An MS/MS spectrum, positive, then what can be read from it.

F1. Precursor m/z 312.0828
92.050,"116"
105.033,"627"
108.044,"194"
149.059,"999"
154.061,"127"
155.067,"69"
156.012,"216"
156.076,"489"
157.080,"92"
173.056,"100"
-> [M+H]+ of C12H14N4O4S; a weak lead is Sulfadimethoxine, COc1cc(NS(=O)(=O)c2ccc(N)cc2)nc(OC)n1 or something close to it. What was isolated is the M+1 isotope of that ion. Confidence 0.51. It comes off at 4.0 min.

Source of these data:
Instrument: maXis
Sample metadata: method: C18 RP-UHPLC, positive mode, Bruker maXis; run type: blank
Data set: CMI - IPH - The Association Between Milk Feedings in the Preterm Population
Keywords: human, preterm infant, breastmilk, fecal, IPH
Repository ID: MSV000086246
